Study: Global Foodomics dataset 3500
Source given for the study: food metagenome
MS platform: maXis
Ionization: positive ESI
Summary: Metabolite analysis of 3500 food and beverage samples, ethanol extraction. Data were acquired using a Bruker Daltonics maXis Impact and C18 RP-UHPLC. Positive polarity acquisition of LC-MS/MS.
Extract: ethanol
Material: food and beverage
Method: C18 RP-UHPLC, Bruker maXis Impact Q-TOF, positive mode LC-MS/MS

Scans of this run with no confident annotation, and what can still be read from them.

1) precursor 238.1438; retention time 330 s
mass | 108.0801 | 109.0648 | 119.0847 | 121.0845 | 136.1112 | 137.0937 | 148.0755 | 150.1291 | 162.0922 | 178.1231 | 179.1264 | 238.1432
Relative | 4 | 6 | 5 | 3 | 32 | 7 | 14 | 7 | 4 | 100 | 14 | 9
label | C7H10N+ | C7H9O+ | C9H11+ | - | C9H14N+ | - | C9H10NO+ | - | - | C11H16NO+ | - | C13H20NO3+ (precursor)
Annotation: Likely formula C13H19NO3 ([M+H]+, ion C13H20NO3+). Confidence 0.85.

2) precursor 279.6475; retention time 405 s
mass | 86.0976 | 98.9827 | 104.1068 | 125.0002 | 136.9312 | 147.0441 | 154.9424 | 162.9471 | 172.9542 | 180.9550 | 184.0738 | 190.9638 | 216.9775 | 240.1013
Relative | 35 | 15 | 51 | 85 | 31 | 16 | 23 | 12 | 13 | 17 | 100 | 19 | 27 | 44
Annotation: Reads as inorganic or metal-containing ion. This scan alone may not settle the call. Confidence 0.67.

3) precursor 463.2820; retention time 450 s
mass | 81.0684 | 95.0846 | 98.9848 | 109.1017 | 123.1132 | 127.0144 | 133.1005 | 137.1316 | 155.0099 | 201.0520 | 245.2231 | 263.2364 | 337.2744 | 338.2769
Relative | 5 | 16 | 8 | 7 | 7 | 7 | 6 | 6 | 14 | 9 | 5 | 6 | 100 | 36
label | - | C7H11+ | H4O4P+ | C8H13+ | - | C2H8O4P+ | C10H13+ | C10H17+ | C3H8O5P+ | C5H14O6P+ | - | C18H31O+ | C21H37O3+ | -
Annotation: [M+H]+ of C23H43O7P; a weak lead is CCCCCC=CCC=CCCCCCCCC(=O)OCC(O)COP(=O)(O)OCC or something close to it. Likely class: Glycerophospholipids. Confidence 0.52.
Chance of each structure for C23H43O7P [M+H]+: CCCCCC=CCC=CCCCCCCCC(=O)OCC(O)COP(=O)(O)OCC: 0.41; CCCCCC=CCC=CCCCCCCCC(=O)OC(CO)COP(=O)(O)OCC (in silico): 0.05; not listed: 0.54

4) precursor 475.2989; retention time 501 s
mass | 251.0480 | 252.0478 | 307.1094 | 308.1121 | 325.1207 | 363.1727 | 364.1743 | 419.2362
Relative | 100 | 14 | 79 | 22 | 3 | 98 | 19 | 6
label | - | - | C16H20O4P+ | - | - | C20H28O4P+ | - | C24H36O4P+
Annotation: Likely formula C28H43O4P ([M+H]+, ion C28H44O4P+). Likely class: Organic phosphoric acids and derivatives. Confidence 0.90.
Chance of each structure for C28H43O4P [M+H]+: bis(2,4-ditert-butylphenyl) hydrogen phosphate, CC(C)(C)c1ccc(OP(=O)(O)Oc2ccc(C(C)(C)C)cc2C(C)(C)C)c(C(C)(C)C)c1: 0.30; bis(2,6-ditert-butylphenyl) hydrogen phosphate, CC(C)(C)c1cccc(C(C)(C)C)c1OP(=O)(O)Oc1c(C(C)(C)C)cccc1C(C)(C)C: 0.07; CC(C)(C)CC(C)(C)c1ccc(OP(=O)(O)Oc2ccc(C(C)(C)CC(C)(C)C)cc2)cc1: 0.04; bis(3,5-ditert-butylphenyl) hydrogen phosphate, CC(C)(C)c1cc(OP(=O)(O)Oc2cc(C(C)(C)C)cc(C(C)(C)C)c2)cc(C(C)(C)C)c1: 0.03; not listed: 0.56

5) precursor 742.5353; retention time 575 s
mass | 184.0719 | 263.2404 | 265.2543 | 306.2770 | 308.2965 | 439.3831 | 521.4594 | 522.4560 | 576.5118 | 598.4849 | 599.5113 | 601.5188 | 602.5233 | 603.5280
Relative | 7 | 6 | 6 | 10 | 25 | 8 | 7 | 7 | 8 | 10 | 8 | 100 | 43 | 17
label | - | - | - | C20H36NO+ | - | - | - | - | - | C38H64NO4+ | - | C39H69O4+ | - | -
Annotation: Tentative composition C41H77NO8P+. Likely class: Glycerophospholipids. Confidence 0.88.

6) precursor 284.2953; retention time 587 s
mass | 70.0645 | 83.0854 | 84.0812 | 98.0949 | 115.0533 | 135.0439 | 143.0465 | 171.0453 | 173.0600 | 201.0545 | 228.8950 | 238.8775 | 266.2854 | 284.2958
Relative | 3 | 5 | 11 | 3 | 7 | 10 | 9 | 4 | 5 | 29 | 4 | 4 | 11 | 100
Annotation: Likely formula C18H37NO ([M+H]+, ion C18H38NO+).

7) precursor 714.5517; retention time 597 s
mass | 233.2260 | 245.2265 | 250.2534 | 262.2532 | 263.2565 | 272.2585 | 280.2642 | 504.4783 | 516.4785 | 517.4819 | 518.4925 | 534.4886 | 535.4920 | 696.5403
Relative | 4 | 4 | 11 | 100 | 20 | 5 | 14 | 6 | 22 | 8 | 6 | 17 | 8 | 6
label | - | - | C17H32N+ | C18H32N+ | - | C16H34NO2+ | C18H34NO+ | C33H62NO2+ | C34H62NO2+ | - | C34H64NO2+ | C34H64NO3+ | - | C40H74NO8+
Annotation: A weak lead: HexCer 34:2;O3, C40H75NO9, [M+H]+. Confidence 0.53.

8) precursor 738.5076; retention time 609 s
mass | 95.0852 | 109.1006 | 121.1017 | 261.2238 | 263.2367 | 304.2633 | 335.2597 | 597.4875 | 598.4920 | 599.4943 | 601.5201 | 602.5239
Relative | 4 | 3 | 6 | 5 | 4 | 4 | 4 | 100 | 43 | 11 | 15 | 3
label | C7H11+ | - | C9H13+ | - | C18H31O+ | C20H34NO+ | - | - | - | - | - | -
Annotation: Probably PE 34:2, C39H74NO8P, as [M+Na]+. This ion alone may not settle the call. Confidence 0.76.

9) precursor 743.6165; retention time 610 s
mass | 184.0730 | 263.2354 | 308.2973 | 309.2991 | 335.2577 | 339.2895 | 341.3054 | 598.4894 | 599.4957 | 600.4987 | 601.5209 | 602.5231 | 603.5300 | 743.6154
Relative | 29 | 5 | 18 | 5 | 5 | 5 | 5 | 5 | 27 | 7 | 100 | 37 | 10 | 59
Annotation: Ranked ion formulas (unconfirmed): C42H83N2O8+, score 0.14. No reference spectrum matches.

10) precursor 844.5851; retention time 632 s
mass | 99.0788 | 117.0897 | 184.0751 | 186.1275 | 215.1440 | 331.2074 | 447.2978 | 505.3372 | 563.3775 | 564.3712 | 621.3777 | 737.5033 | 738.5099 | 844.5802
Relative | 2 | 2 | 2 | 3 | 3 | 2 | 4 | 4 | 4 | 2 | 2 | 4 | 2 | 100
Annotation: Tentative composition C47H84NNaO8P+. This ion alone may not settle the call.

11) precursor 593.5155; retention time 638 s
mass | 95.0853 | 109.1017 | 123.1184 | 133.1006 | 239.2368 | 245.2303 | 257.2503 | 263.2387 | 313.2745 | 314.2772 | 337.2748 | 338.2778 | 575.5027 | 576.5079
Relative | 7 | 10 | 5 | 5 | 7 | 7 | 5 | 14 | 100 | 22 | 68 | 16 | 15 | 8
label | C7H11+ | C8H13+ | - | C10H13+ | C16H31O+ | - | - | - | C19H37O3+ | - | C21H37O3+ | - | C37H67O4+ | -
Annotation: Tentative composition C37H69O5+.

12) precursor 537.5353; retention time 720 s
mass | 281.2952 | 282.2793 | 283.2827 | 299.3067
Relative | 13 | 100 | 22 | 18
label | C18H37N2+ | C18H36NO+ | - | C18H39N2O+
Annotation: [M+H]+ of C34H68N2O2; a weak lead is N-[2-(hexadecanoylamino)ethyl]hexadecanamide, CCCCCCCCCCCCCCCC(=O)NCCNC(=O)CCCCCCCCCCCCCCC or something close to it. Likely class: Fatty Acyls. Confidence 0.68.
Chance of each structure for C34H68N2O2 [M+H]+: N-[2-(hexadecanoylamino)ethyl]hexadecanamide, CCCCCCCCCCCCCCCC(=O)NCCNC(=O)CCCCCCCCCCCCCCC: 0.68; not listed: 0.32

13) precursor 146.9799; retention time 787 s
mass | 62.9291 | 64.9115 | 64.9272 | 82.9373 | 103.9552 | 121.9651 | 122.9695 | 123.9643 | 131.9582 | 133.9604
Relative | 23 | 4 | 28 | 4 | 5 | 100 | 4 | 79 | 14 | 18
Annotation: Reads as inorganic or metal-containing ion. Confidence 0.80.

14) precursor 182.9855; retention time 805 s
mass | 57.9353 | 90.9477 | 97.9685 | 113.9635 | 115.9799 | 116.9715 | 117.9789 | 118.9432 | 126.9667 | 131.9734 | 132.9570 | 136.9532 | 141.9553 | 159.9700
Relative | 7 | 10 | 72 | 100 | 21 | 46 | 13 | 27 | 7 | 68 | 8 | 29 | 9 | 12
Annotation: Reads as inorganic or metal-containing ion. Confidence 0.80.
